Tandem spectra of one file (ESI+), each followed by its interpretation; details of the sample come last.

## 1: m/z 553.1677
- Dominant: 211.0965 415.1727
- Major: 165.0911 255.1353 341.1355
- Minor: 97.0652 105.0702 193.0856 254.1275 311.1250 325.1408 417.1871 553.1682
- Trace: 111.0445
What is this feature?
By mass alone: 111.0445 C6H7O2+, 105.0702 C8H9+, 97.0652 C6H9O+. No formula scored well. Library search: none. RT = 3.1 min

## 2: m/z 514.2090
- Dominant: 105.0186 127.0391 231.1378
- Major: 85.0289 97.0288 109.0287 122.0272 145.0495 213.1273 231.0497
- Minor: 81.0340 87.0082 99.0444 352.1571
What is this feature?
C24H36NO9S+; most likely C24H35NO9S as [M+H]+. No structure assigned. A better scan would help confirm this. RT = 3.0 min.
Peaks:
- m/z 231.1378 C15H19O2+
- m/z 231.0497 C9H11O7+
- m/z 213.1273 C15H17O+
- m/z 145.0495 C6H9O4+
- m/z 127.0391 C6H7O3+
- m/z 122.0272 C3H8NO2S+
- m/z 109.0287 C6H5O2+
- m/z 105.0186 C3H5O4+
- m/z 99.0444 C5H7O2+
- m/z 97.0288 C5H5O2+
- m/z 87.0082 C3H3O3+
- m/z 85.0289 C4H5O2+
- m/z 81.0340 C5H5O+

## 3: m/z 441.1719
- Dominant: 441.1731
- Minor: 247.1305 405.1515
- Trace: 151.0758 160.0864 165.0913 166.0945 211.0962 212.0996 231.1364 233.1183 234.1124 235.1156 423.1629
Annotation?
Best ion formula, uncertain: C19H30NaO10+. RT = 3.1 min.
Peaks:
- m/z 441.1731 precursor
- m/z 423.1629 C19H28NaO9+
- m/z 247.1305 C13H20NaO3+
- m/z 233.1183 C14H17O3+
- m/z 231.1364 C13H20NaO2+
- m/z 211.0962 C11H15O4+
- m/z 165.0913 C10H13O2+
- m/z 151.0758 C9H11O2+

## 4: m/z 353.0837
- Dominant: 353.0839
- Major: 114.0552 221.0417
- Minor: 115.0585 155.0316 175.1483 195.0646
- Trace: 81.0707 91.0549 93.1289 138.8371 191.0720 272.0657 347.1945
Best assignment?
C14H18NaO9+; most likely C14H18O9 as [M+Na]+. No structure assigned. A better scan would help confirm this. RT = 3.0 min.
Peaks:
- m/z 353.0839 precursor
- m/z 221.0417 C9H10NaO5+
- m/z 195.0646 C10H11O4+
- m/z 155.0316 C5H8NaO4+
- m/z 91.0549 C7H7+
- m/z 81.0707 C6H9+

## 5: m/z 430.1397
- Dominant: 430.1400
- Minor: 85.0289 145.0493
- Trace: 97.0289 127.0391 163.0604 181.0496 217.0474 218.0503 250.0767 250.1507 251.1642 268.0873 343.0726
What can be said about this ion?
C17H26NaO11+; most likely C17H26O11 as [M+Na]+. No structure assigned. What was isolated is the M+1 isotope of that ion. RT = 2.9 min

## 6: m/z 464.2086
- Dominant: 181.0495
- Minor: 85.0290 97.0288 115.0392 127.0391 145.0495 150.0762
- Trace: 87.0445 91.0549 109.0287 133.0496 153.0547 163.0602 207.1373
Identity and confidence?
By mass alone: 153.0547 C8H9O3+, 150.0762 C5H12NO4+, 133.0496 C5H9O4+, 127.0391 C6H7O3+, 115.0392 C5H7O3+, 97.0288 C5H5O2+, 85.0290 C4H5O2+. No formula scored well. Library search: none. RT = 3.1 min

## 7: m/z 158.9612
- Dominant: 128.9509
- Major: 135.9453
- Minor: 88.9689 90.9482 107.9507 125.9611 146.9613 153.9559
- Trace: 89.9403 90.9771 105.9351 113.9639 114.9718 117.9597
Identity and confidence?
Likely inorganic or metal-containing ion. RT = 2.9 min

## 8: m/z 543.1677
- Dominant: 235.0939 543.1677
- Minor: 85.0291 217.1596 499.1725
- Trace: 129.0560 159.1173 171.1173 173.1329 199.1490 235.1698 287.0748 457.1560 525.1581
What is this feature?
Best ion formula, uncertain: C22H32NaO14+. RT = 3.1 min.
Peaks:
- m/z 543.1677 precursor
- m/z 525.1581 C22H30NaO13+
- m/z 457.1560 C17H29O14+
- m/z 287.0748 C10H16NaO8+
- m/z 235.1698 C15H23O2+
- m/z 235.0939 C11H16NaO4+
- m/z 217.1596 C15H21O+
- m/z 199.1490 C15H19+
- m/z 173.1329 C13H17+
- m/z 171.1173 C13H15+
- m/z 159.1173 C12H15+
- m/z 85.0291 C4H5O2+

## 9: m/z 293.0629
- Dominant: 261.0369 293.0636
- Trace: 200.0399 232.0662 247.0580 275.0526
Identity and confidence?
C12H14NaO7+; most likely C12H14O7 as [M+Na]+. No structure assigned. RT = 2.9 min.
Peaks:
- m/z 293.0636 precursor
- m/z 275.0526 C12H12NaO6+
- m/z 261.0369 C11H10NaO6+
- m/z 247.0580 C11H12NaO5+

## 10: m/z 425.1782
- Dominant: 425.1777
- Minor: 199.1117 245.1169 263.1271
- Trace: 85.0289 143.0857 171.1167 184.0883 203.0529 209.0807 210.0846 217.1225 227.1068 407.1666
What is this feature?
C19H30NaO9+; most likely C19H30O9 as [M+Na]+. No structure assigned. A better scan would help confirm this. RT = 3.0 min.
Peaks:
- m/z 425.1777 precursor
- m/z 227.1068 C15H15O2+
- m/z 217.1225 C14H17O2+
- m/z 209.0807 C11H13O4+
- m/z 203.0529 C6H12NaO6+
- m/z 199.1117 C14H15O+
- m/z 184.0883 C13H12O+•
- m/z 171.1167 C13H15+
- m/z 143.0857 C11H11+
- m/z 85.0289 C4H5O2+

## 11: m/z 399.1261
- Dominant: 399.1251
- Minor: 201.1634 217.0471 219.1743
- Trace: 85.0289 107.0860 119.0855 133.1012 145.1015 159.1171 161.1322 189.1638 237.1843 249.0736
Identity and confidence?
By mass alone: 159.1171 C12H15+, 145.1015 C11H13+, 133.1012 C10H13+, 119.0855 C9H11+, 107.0860 C8H11+, 85.0289 C4H5O2+. No formula scored well. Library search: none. RT = 2.9 min

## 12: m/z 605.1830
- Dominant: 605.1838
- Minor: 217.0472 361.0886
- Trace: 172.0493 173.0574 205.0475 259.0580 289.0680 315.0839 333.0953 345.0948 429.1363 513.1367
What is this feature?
C27H34NaO14+; most likely C27H34O14 as [M+Na]+. No structure assigned. RT = 2.9 min.
Peaks:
- m/z 605.1838 precursor
- m/z 513.1367 C24H26NaO11+
- m/z 429.1363 C17H26NaO11+
- m/z 345.0948 C16H18NaO7+
- m/z 289.0680 C13H14NaO6+
- m/z 259.0580 C12H12NaO5+
- m/z 217.0472 C10H10NaO4+
- m/z 205.0475 C9H10NaO4+
- m/z 173.0574 C9H10NaO2+

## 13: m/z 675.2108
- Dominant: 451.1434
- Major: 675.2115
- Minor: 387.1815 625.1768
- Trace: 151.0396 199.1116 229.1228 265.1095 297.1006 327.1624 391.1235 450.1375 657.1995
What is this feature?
No formula scored well. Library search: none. RT = 3.2 min

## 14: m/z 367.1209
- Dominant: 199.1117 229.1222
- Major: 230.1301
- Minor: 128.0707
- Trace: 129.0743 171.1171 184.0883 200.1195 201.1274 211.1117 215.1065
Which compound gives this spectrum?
By mass alone: 128.0707 C6H10NO2+. Tentative formulas, best first: C20H20N2O3P+ (score 0.19, explains 92%). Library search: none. RT = 3.0 min

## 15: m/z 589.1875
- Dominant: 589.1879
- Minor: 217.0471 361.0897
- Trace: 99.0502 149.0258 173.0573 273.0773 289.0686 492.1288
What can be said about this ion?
C27H34NaO13+; most likely C27H34O13 as [M+Na]+. No structure assigned. RT = 3.1 min.
Peaks:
- m/z 589.1879 precursor
- m/z 361.0897 C16H18NaO8+
- m/z 289.0686 C13H14NaO6+
- m/z 217.0471 C10H10NaO4+
- m/z 173.0573 C9H10NaO2+

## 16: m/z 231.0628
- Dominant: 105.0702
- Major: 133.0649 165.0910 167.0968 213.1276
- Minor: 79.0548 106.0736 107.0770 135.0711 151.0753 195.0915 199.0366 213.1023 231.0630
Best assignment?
Best ion formula, uncertain: C11H12NaO4+. A better scan would help confirm this. Some main peaks are unassigned, so the spectrum may be mixed. RT = 3.2 min

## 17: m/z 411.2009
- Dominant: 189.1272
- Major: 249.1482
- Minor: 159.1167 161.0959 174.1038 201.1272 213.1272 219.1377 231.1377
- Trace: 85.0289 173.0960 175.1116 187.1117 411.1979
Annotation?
C21H31O8+; most likely C21H30O8 as [M+H]+. No structure assigned. RT = 3.2 min.
Peaks:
- m/z 411.1979 precursor
- m/z 249.1482 C15H21O3+
- m/z 231.1377 C15H19O2+
- m/z 219.1377 C14H19O2+
- m/z 213.1272 C15H17O+
- m/z 201.1272 C14H17O+
- m/z 189.1272 C13H17O+
- m/z 187.1117 C13H15O+
- m/z 175.1116 C12H15O+
- m/z 174.1038 C12H14O+•
- m/z 173.0960 C12H13O+
- m/z 161.0959 C11H13O+
- m/z 159.1167 C12H15+
- m/z 85.0289 C4H5O2+

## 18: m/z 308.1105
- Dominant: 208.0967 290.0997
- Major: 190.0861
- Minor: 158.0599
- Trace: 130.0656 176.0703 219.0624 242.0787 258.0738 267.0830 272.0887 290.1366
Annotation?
Reads as calcium adduct ion (CaC7H23N3O6Na+). RT = 2.9 min

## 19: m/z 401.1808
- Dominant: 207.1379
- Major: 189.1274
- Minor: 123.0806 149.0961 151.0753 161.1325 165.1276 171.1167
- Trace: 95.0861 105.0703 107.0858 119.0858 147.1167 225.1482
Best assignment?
C19H29O9+; most likely C19H28O9 as [M+H]+. No structure assigned. RT = 3.1 min.
Peaks:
- m/z 225.1482 C13H21O3+
- m/z 207.1379 C13H19O2+
- m/z 189.1274 C13H17O+
- m/z 171.1167 C13H15+
- m/z 165.1276 C11H17O+
- m/z 161.1325 C12H17+
- m/z 151.0753 C9H11O2+
- m/z 149.0961 C10H13O+
- m/z 147.1167 C11H15+
- m/z 123.0806 C8H11O+
- m/z 119.0858 C9H11+
- m/z 107.0858 C8H11+
- m/z 105.0703 C8H9+
- m/z 95.0861 C7H11+

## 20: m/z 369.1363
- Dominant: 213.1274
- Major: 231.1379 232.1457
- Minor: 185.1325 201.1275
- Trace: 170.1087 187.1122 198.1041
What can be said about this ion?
Tentative formulas, best first: C18H25O6S+ (score 0.30, explains 96%); C20H22N2O3P+ (score 0.09, explains 96%). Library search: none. RT = 3.1 min

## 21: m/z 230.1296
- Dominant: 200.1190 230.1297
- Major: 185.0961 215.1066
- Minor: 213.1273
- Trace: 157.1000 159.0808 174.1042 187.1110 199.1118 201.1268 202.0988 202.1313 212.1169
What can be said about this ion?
C13H16N3O+; most likely C13H15N3O as [M+H]+. No structure assigned. RT = 3.0 min.
Peaks:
- m/z 230.1297 precursor
- m/z 215.1066 C12H13N3O+•
- m/z 213.1273 C13H15N3+•
- m/z 202.0988 C11H12N3O+
- m/z 200.1190 C12H14N3+

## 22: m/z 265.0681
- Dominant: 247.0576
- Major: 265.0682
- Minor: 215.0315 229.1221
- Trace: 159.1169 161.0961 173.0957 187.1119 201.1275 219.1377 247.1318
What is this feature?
C11H14NaO6+; most likely C11H14O6 as [M+Na]+. No structure assigned. A better scan would help confirm this. RT = 3.0 min.
Peaks:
- m/z 265.0682 precursor
- m/z 247.0576 C11H12NaO5+
Structure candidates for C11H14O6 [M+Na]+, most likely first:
- COC(=O)C1=COC(O)C2C(C)=CC(O)C12O (8%)
- COC(=O)C1=COC(O)C2C(CO)=CCC12O (in silico) (4%)
- none of these (88%)

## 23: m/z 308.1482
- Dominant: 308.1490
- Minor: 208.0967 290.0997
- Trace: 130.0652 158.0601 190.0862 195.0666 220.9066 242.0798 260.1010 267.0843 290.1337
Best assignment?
Best ion formula, uncertain: C16H22NO5+. RT = 3.0 min.
Peaks:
- m/z 308.1490 precursor
- m/z 208.0967 C11H14NO3+
- m/z 190.0862 C11H12NO2+
- m/z 158.0601 C10H8NO+
Structure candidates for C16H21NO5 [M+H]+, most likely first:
- CC=C(C)C(=O)OCC1=CCC2C(C(=O)OC)=CNC(O)C12 (in silico) (10%)
- none of these (90%)

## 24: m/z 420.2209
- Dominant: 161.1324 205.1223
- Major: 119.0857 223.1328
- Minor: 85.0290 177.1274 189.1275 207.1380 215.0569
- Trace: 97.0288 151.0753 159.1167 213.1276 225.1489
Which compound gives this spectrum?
C19H34NO9+; most likely C19H30O9 as [M+NH4]+. No structure assigned. RT = 3.3 min.
Peaks:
- m/z 225.1489 C13H21O3+
- m/z 223.1328 C13H19O3+
- m/z 213.1276 C15H17O+
- m/z 207.1380 C13H19O2+
- m/z 205.1223 C13H17O2+
- m/z 189.1275 C13H17O+
- m/z 177.1274 C12H17O+
- m/z 161.1324 C12H17+
- m/z 159.1167 C12H15+
- m/z 151.0753 C9H11O2+
- m/z 119.0857 C9H11+
- m/z 97.0288 C5H5O2+
- m/z 85.0290 C4H5O2+

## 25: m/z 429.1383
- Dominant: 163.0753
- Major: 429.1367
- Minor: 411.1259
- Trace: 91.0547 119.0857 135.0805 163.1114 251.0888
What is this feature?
C17H26NaO11+; most likely C17H26O11 as [M+Na]+. No structure assigned. A better scan would help confirm this. RT = 3.2 min.
Peaks:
- m/z 429.1367 precursor
- m/z 411.1259 C17H24NaO10+
- m/z 251.0888 C11H16NaO5+
- m/z 163.0753 C10H11O2+
- m/z 135.0805 C9H11O+
- m/z 119.0857 C9H11+
- m/z 91.0547 C7H7+

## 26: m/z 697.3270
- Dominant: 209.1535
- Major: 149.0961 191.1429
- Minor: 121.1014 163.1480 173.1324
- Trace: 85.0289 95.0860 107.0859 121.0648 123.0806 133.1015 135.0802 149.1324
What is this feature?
Best ion formula, uncertain: C31H53O17+. RT = 3.0 min.
Peaks:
- m/z 209.1535 C13H21O2+
- m/z 191.1429 C13H19O+
- m/z 173.1324 C13H17+
- m/z 163.1480 C12H19+
- m/z 149.1324 C11H17+
- m/z 149.0961 C10H13O+
- m/z 135.0802 C9H11O+
- m/z 133.1015 C10H13+
- m/z 123.0806 C8H11O+
- m/z 121.1014 C9H13+
- m/z 121.0648 C8H9O+
- m/z 107.0859 C8H11+
- m/z 95.0860 C7H11+
- m/z 85.0289 C4H5O2+

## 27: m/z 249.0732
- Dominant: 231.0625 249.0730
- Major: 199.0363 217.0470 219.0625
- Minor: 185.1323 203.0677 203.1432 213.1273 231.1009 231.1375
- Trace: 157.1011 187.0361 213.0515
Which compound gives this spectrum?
Tentatively Genipin, COC(=O)C1=COC(O)C2C(CO)=CCC12 (C11H14O5, [M+Na]+). RT = 2.9 min.
Peaks:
- m/z 249.0730 precursor
- m/z 231.0625 C11H12NaO4+
- m/z 219.0625 C10H12NaO4+
- m/z 217.0470 C10H10NaO4+
- m/z 203.0677 C10H12NaO3+
- m/z 187.0361 C9H8NaO3+
Structure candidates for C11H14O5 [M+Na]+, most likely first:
- Genipin, COC(=O)C1=COC(O)C2C(CO)=CCC12 (52%)
- COCC1=COC(O)C2C1=CC(O)C21CO1 (in silico) (3%)
- none of these (45%)

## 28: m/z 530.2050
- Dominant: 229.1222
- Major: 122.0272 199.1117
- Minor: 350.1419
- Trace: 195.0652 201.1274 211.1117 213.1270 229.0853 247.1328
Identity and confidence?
C24H36NO10S+; most likely C24H35NO10S as [M+H]+. No structure assigned. Likely class: Organooxygen compounds. RT = 2.9 min.
Peaks:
- m/z 350.1419 C18H24NO4S+
- m/z 229.1222 C15H17O2+
- m/z 201.1274 C14H17O+
- m/z 199.1117 C14H15O+
- m/z 122.0272 C3H8NO2S+

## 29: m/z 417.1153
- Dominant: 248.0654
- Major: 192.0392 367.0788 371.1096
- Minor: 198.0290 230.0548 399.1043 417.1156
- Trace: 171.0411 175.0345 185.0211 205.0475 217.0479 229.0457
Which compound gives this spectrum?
C19H22NaO9+; most likely C19H22O9 as [M+Na]+. No structure assigned. RT = 3.1 min.
Peaks:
- m/z 417.1156 precursor
- m/z 371.1096 C18H20NaO7+
- m/z 248.0654 C11H13NaO5+•
- m/z 230.0548 C11H11NaO4+•
- m/z 217.0479 C10H10NaO4+
- m/z 205.0475 C9H10NaO4+
- m/z 198.0290 C10H7NaO3+•
- m/z 192.0392 C8H9NaO4+•
- m/z 185.0211 C9H6NaO3+
- m/z 171.0411 C9H8NaO2+

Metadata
Species: Stachytarpheta cayennensis
Instrument: Q Exactive
Latitude and longitude as deposited: 21.62 N, 158.01 W
Extract: methanol-water (4:1)
Method: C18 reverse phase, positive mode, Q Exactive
Material: plant
Dataset: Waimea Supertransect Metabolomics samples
